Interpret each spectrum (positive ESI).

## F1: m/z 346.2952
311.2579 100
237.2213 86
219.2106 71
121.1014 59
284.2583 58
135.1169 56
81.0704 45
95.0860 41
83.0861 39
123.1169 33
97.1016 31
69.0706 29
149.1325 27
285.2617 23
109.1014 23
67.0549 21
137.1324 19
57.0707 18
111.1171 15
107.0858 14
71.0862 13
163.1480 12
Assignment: The ion is C19H40NO4+. Class: Glycerolipids. It comes off at 21.6 min.
Peak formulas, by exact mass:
237.2213 C16H29O+
219.2106 C16H27+
163.1480 C12H19+
149.1325 C11H17+
137.1324 C10H17+
135.1169 C10H15+
123.1169 C9H15+
121.1014 C9H13+
111.1171 C8H15+
109.1014 C8H13+
107.0858 C8H11+
97.1016 C7H13+
95.0860 C7H11+
83.0861 C6H11+
81.0704 C6H9+
71.0862 C5H11+
69.0706 C5H9+
67.0549 C5H7+
57.0707 C4H9+

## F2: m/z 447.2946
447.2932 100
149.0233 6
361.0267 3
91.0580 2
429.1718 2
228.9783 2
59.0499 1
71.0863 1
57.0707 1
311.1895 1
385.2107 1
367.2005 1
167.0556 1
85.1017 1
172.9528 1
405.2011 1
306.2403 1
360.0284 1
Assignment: Best ion formula, uncertain: C21H44NaO8+. Another ion of the same compound would help confirm this. It comes off at 21.6 min.

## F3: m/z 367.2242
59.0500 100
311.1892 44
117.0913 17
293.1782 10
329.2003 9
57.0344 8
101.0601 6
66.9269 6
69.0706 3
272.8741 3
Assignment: Likely the lipid MG 16:1 (C19H36O4, [M+K]+). Another ion of the same compound would help confirm this. It comes off at 21.7 min.
Peak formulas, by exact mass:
117.0913 C6H13O2+
101.0601 C5H9O2+
59.0500 C3H7O+
57.0344 C3H5O+

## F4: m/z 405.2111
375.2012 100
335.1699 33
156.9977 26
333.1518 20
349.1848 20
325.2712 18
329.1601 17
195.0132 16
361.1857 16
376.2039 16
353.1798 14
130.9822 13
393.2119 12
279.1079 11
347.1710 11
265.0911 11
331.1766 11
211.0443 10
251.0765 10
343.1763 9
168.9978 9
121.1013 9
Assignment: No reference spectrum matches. No formula scored well. Losses from the precursor: CH2O to 375.2012. Small ions: 121.1013 C9H13+. It comes off at 21.6 min.

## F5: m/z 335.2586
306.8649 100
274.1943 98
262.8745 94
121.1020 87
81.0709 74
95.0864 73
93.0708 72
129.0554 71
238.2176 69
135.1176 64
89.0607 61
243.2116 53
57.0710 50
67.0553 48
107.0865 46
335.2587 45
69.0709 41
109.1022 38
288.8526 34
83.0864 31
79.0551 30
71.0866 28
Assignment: The ion is C21H35O3+. Possibly formed in the source. It comes off at 21.6 min.
Peak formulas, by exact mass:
335.2587 C21H35O3+ (precursor)
274.1943 C18H26O2+•
243.2116 C18H27+
135.1176 C10H15+
129.0554 C6H9O3+
121.1020 C9H13+
109.1022 C8H13+
107.0865 C8H11+
95.0864 C7H11+
93.0708 C7H9+
83.0864 C6H11+
81.0709 C6H9+
79.0551 C6H7+
71.0866 C5H11+
69.0709 C5H9+
67.0553 C5H7+
57.0710 C4H9+

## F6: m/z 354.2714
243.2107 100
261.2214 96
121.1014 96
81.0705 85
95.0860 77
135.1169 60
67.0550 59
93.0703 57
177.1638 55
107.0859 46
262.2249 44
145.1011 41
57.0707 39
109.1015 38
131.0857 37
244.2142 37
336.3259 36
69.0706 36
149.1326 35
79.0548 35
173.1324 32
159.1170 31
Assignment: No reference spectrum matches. No formula scored well. Small ions: 149.1326 C11H17+, 145.1011 C11H13+, 135.1169 C10H15+, 131.0857 C10H11+, 121.1014 C9H13+, 109.1015 C8H13+, 107.0859 C8H11+, 95.0860 C7H11+, 93.0703 C7H9+, 81.0705 C6H9+, 79.0548 C6H7+, 69.0706 C5H9+, 67.0550 C5H7+. It comes off at 21.6 min.

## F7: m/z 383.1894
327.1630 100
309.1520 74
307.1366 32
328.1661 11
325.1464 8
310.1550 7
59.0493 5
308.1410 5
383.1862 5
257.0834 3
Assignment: Likely iron adduct ion: FeC14H37N3O3S+. It comes off at 21.6 min.

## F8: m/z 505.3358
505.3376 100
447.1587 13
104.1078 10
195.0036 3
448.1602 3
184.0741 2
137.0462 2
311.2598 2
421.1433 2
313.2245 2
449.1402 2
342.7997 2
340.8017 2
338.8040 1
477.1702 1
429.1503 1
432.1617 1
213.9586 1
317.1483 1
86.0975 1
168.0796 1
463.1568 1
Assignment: The ion is C24H50NaO9+. Another ion of the same compound would help confirm this. It comes off at 21.6 min.

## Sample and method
Sample origin: Bathymodiolus puteoserpentis
Acquired on: Q Exactive
Preparation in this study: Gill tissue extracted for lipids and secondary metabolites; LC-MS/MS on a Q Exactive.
Study design: Gill tissue from different Bathymodiolus mussel species was extracted to profile lipids and secondary metabolites by LC-MS/MS. The design compares species, with several individuals per species.
Material: gill tissue
Project: Bathymodiolus comp
